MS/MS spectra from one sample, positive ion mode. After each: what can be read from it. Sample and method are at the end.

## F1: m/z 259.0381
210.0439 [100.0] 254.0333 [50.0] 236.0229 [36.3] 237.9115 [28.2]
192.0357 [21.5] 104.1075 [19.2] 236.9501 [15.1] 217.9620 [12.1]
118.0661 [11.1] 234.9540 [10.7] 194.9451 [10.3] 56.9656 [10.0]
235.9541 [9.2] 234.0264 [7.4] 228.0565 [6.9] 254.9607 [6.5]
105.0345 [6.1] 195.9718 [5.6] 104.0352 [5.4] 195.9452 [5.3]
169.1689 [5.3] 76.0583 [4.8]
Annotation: Reads as iron adduct ion (FeC11H16O2Na+). Estimated probability 0.80. Observed at 83 s.

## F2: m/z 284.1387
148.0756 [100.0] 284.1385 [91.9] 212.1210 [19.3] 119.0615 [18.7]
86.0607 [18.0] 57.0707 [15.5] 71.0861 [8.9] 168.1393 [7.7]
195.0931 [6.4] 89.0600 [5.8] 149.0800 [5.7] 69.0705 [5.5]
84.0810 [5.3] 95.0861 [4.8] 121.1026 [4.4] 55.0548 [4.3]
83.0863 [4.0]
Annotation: Composition C16H18N3O2+; not identified further. A better scan would help confirm this. Estimated probability 0.96. Observed at 84 s.
Fragment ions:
- m/z 55.0548 C4H7+
- m/z 57.0707 C4H9+
- m/z 69.0705 C5H9+
- m/z 71.0861 C5H11+
- m/z 83.0863 C6H11+
- m/z 84.0810 C5H10N+
- m/z 86.0607 C4H8NO+
- m/z 95.0861 C7H11+
- m/z 148.0756 C9H10NO+
- m/z 284.1385 C16H18N3O2+ (precursor)

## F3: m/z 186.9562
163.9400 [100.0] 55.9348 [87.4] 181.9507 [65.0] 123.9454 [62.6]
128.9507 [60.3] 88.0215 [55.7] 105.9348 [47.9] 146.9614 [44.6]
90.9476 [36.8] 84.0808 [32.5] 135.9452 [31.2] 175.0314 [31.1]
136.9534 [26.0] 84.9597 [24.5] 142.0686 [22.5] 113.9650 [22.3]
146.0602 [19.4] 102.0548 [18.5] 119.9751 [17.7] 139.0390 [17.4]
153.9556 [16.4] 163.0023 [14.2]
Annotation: Reads as inorganic or metal-containing ion. Estimated probability 0.80. Observed at 85 s.

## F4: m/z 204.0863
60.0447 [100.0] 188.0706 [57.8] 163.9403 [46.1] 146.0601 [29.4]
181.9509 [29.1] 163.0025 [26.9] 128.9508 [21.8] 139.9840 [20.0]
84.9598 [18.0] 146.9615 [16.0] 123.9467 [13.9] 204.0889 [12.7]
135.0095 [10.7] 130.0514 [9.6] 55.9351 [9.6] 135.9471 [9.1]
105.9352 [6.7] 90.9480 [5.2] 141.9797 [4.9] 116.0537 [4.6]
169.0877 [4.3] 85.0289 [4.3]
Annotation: Ion formula probably C8H14NO5+. This ion alone may not settle the call. Much of the strong signal is not assigned to this ion. Observed at 85 s.

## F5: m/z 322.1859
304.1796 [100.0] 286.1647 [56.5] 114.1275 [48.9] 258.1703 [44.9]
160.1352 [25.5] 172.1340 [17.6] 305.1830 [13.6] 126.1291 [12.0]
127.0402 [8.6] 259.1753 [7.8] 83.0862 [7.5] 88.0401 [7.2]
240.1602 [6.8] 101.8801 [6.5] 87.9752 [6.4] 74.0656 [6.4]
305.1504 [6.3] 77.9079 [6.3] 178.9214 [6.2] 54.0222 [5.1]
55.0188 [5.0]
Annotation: C14H28NO7+; most likely C14H27NO7 as [M+H]+. No structure assigned. Likely class: Carboxylic acids and derivatives. Estimated probability 0.98. Observed at 87 s.
Candidates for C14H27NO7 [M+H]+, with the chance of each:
- 0.14 CCCCCCC(NCC1(O)OCC(O)C(O)C1O)C(=O)O (in silico)
- 0.05 CCCCCCC(NCC(=O)C(O)C(O)C(O)CO)C(=O)O (in silico)
- 0.81 none of these
Fragment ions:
- m/z 55.0188 C3H3O+
- m/z 83.0862 C6H11+
- m/z 88.0401 C3H6NO2+
- m/z 114.1275 C7H16N+
- m/z 172.1340 C9H18NO2+
- m/z 240.1602 C13H22NO3+ (loss of CH6O4)
- m/z 258.1703 C13H24NO4+ (loss of CH2O2 + H2O)
- m/z 286.1647 C14H24NO5+ (loss of 2 H2O)

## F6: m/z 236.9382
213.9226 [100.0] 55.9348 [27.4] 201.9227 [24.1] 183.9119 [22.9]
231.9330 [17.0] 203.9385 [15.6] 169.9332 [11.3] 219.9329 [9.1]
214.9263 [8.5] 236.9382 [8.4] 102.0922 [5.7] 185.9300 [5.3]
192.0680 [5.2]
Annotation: Reads as inorganic or metal-containing ion. Estimated probability 0.80. Observed at 88 s.

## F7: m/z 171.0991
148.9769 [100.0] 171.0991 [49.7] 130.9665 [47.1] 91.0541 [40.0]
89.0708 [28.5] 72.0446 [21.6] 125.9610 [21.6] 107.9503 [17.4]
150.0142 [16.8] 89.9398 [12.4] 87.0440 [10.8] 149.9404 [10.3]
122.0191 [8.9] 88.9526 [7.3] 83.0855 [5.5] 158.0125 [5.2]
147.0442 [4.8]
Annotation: Not annotated. Observed at 88 s.

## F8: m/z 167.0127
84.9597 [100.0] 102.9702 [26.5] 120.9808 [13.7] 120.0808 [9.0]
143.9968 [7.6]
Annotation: Reads as inorganic or metal-containing ion. Estimated probability 0.80. Observed at 88 s.

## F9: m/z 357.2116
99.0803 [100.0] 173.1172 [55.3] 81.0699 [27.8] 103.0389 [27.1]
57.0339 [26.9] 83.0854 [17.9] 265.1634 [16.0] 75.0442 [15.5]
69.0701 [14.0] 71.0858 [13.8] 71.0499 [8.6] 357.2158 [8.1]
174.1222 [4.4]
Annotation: Tentatively CCC(COCC(O)CO)(COCC(O)CO)COCC(O)CO (C15H32O9, [M+H]+). Likely class: Glycerolipids. Estimated probability 0.54. Observed at 89 s.
Candidates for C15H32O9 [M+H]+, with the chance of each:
- 0.54 CCC(COCC(O)CO)(COCC(O)CO)COCC(O)CO
- 0.04 3-[5,6-bis(2,3-dihydroxypropoxy)hexoxy]propane-1,2-diol, OCC(O)COCCCCC(COCC(O)CO)OCC(O)CO
- 0.04 CCC(COC(CO)CO)(COC(CO)CO)COC(CO)CO (in silico)
- 0.38 none of these
Fragment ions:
- m/z 57.0339 C3H5O+
- m/z 69.0701 C5H9+
- m/z 71.0499 C4H7O+
- m/z 71.0858 C5H11+
- m/z 75.0442 C3H7O2+
- m/z 81.0699 C6H9+
- m/z 83.0854 C6H11+
- m/z 99.0803 C6H11O+
- m/z 103.0389 C4H7O3+
- m/z 173.1172 C9H17O3+
- m/z 265.1634 C12H25O6+ (loss of C3H8O3)
- m/z 357.2158 C15H33O9+ (precursor)

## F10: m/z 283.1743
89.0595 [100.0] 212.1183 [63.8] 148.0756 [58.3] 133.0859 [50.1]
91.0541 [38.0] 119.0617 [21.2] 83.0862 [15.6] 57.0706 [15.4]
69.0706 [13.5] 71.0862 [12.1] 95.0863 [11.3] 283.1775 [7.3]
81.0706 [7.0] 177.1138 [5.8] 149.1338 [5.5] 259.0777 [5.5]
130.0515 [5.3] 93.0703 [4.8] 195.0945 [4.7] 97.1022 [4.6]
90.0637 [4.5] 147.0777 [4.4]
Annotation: Likely Hexaethylene glycol, OCCOCCOCCOCCOCCOCCO (C12H26O7, [M+H]+). A better scan would help confirm this. Estimated probability 0.78. Observed at 89 s.
Candidates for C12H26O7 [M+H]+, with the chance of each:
- 0.78 Hexaethylene glycol, OCCOCCOCCOCCOCCOCCO
- 0.22 none of these
Fragment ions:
- m/z 57.0706 C4H9+
- m/z 69.0706 C5H9+
- m/z 71.0862 C5H11+
- m/z 81.0706 C6H9+
- m/z 83.0862 C6H11+
- m/z 89.0595 C4H9O2+ (*CCOCCO)
- m/z 91.0541 C7H7+
- m/z 93.0703 C7H9+
- m/z 95.0863 C7H11+
- m/z 97.1022 C7H13+
- m/z 133.0859 C6H13O3+ (*CCOCCOCCO)
- m/z 283.1775 C12H27O7+ (precursor)

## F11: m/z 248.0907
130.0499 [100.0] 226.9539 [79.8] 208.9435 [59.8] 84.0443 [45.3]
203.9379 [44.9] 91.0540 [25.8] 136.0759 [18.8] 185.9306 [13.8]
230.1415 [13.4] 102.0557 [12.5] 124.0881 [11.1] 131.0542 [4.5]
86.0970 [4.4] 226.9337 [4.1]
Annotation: Ion formula probably C13H14NO4+. Observed at 89 s.

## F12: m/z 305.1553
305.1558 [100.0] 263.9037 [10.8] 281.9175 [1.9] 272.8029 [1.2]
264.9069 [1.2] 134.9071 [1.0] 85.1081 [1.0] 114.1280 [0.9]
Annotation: Composition C12H26NaO7+; not identified further. This ion alone may not settle the call. Observed at 90 s.

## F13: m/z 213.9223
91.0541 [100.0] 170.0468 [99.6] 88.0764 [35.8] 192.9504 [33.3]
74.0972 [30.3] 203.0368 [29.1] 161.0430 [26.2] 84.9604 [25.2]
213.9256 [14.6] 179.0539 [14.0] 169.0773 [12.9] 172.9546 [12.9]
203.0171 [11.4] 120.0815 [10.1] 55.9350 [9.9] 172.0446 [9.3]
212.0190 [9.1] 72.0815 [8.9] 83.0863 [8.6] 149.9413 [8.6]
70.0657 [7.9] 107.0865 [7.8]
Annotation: Reads as inorganic or metal-containing ion. A better scan would help confirm this. Estimated probability 0.77. Observed at 90 s.

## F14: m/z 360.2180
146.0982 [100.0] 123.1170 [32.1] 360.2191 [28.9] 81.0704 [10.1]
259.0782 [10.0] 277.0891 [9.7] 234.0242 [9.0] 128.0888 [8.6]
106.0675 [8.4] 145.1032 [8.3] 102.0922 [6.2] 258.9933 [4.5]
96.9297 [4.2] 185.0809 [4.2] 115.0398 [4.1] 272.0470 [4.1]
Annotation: Low-mass fragments fit 123.1170 C9H15+, 102.0922 C5H12NO+, 81.0704 C6H9+. Observed at 91 s.

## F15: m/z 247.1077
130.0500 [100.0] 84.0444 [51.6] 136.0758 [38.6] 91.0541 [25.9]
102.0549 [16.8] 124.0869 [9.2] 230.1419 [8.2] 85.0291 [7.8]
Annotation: Likely Phenylacetylglutamine, NC(=O)CCC(NC(=O)Cc1ccccc1)C(=O)O (C13H16N2O4, [M+H-H2O]+). Likely class: Carboxylic acids and derivatives. Estimated probability 0.89. Observed at 92 s.
Candidates, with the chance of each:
- 0.89 Phenylacetylglutamine, NC(=O)CCC(NC(=O)Cc1ccccc1)C(=O)O as [M+H-H2O]+
- 0.07 Antineoplaston A10, O=C1CCC(NC(=O)Cc2ccccc2)C(=O)N1 as [M+H]+
- 0.04 none of these
Fragment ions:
- m/z 84.0444 C4H6NO+
- m/z 85.0291 C4H5O2+
- m/z 91.0541 C7H7+ benzyl/tropylium
- m/z 102.0549 C4H8NO2+
- m/z 130.0500 C5H8NO3+ (*C(CCC(N)=O)C(=O)O)
- m/z 136.0758 C8H10NO+ (*NC(=O)Cc1ccccc1)

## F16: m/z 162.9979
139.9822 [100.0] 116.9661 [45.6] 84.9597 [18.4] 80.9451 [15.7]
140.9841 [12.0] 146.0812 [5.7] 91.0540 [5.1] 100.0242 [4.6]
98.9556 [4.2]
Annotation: Reads as inorganic or metal-containing ion. A better scan would help confirm this. Estimated probability 0.78. Observed at 92 s.

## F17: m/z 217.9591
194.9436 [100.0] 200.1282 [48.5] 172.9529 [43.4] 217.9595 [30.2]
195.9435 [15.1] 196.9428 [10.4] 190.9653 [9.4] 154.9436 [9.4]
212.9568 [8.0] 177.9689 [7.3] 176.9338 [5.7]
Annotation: Reads as inorganic or metal-containing ion. Estimated probability 0.80. Observed at 93 s.

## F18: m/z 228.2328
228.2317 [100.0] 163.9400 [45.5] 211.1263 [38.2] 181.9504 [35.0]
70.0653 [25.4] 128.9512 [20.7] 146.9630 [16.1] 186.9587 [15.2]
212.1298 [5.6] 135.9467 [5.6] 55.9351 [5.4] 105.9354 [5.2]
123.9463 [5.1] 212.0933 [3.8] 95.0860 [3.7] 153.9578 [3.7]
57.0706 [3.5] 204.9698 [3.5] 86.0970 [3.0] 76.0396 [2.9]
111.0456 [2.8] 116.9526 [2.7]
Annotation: Reads as inorganic or metal-containing ion. A better scan would help confirm this. Estimated probability 0.78. Observed at 93 s.

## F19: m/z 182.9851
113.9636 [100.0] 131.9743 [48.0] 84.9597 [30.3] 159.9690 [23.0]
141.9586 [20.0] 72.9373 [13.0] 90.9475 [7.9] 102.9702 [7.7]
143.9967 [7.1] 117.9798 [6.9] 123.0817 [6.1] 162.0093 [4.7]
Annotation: Reads as inorganic or metal-containing ion. Estimated probability 0.80. Observed at 95 s.

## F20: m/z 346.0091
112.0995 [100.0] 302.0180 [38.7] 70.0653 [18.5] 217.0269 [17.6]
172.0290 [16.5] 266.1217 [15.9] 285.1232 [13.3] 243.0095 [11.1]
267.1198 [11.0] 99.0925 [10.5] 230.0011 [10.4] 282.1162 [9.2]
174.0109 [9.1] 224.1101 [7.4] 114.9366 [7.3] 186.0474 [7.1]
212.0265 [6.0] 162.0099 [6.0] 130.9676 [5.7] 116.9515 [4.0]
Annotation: Losses from the precursor: CO2 to 302.0180. Low-mass fragments fit 99.0925 C5H11N2+, 70.0653 C4H8N+. Commonly read as 70.0653 (proline immonium), though other structures fit. Observed at 96 s.

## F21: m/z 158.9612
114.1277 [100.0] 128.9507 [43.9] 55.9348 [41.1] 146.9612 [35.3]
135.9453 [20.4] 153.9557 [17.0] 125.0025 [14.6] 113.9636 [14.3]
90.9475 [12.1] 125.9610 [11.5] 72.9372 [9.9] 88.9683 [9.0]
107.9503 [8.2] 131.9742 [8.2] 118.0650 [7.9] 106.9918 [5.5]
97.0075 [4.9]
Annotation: Reads as inorganic or metal-containing ion. Estimated probability 0.80. Observed at 96 s.

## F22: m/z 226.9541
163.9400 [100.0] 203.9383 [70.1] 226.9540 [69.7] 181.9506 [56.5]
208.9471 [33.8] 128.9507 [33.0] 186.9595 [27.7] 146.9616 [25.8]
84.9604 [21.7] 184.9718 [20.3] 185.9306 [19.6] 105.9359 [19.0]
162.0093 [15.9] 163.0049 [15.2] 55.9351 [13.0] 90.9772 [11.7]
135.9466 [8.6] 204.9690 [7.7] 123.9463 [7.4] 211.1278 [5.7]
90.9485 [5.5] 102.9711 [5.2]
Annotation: Reads as inorganic or metal-containing ion. Estimated probability 0.80. Observed at 96 s.

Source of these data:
Sample origin: Homo sapiens
MS platform: Q Exactive
Preparation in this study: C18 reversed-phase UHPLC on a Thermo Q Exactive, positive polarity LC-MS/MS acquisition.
Method: C18 RP-UHPLC, positive mode, Q Exactive
Material: blood plasma
Dataset: ONR HumanStudy
Keywords: Sleep
Accession: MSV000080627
